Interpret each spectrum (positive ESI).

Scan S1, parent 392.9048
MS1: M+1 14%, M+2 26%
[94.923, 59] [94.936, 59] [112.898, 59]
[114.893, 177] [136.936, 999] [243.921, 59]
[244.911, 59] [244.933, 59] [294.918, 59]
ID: Likely inorganic or metal-containing ion. RT = 287 s

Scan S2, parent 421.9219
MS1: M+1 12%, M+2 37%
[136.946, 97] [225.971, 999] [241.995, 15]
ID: Likely inorganic or metal-containing ion. This scan alone may not settle the call. RT = 287 s

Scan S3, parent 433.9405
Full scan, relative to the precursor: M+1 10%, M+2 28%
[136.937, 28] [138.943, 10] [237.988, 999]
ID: Likely inorganic or metal-containing ion. This scan alone may not settle the call. RT = 287 s

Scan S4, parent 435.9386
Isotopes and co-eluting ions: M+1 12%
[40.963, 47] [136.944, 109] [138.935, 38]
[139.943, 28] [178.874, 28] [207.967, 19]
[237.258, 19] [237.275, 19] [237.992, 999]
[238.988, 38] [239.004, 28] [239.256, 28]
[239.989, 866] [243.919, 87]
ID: Likely inorganic or metal-containing ion. RT = 288 s

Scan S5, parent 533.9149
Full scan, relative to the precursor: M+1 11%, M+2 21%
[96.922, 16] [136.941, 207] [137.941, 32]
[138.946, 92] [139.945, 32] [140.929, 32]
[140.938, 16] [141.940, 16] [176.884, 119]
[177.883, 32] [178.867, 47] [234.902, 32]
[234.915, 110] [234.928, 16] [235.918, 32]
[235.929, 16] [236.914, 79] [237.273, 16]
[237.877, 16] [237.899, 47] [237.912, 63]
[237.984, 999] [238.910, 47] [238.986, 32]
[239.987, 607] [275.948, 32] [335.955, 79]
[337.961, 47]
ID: Likely inorganic or metal-containing ion. RT = 288 s

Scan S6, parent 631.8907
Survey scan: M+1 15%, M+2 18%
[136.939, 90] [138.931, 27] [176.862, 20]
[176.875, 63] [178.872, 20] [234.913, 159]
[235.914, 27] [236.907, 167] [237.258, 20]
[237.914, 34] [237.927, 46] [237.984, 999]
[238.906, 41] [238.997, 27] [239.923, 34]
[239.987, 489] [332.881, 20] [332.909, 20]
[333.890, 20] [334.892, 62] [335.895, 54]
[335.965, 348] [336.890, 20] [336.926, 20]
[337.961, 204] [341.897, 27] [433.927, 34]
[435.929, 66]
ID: Likely inorganic or metal-containing ion. This scan alone may not settle the call. RT = 288 s

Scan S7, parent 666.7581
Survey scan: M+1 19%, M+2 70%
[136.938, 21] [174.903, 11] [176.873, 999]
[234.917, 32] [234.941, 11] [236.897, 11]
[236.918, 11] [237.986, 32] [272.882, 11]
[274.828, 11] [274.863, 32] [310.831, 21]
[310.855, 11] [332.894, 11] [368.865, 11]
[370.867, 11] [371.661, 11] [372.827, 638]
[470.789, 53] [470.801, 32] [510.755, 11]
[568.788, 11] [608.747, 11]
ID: Likely inorganic or metal-containing ion. RT = 288 s

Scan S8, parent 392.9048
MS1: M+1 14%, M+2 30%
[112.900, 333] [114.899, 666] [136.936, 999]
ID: Likely inorganic or metal-containing ion. This scan alone may not settle the call. RT = 288 s

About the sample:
Source: Homo sapiens
Acquired on: ABI Sciex 6600 TripleTOF
Run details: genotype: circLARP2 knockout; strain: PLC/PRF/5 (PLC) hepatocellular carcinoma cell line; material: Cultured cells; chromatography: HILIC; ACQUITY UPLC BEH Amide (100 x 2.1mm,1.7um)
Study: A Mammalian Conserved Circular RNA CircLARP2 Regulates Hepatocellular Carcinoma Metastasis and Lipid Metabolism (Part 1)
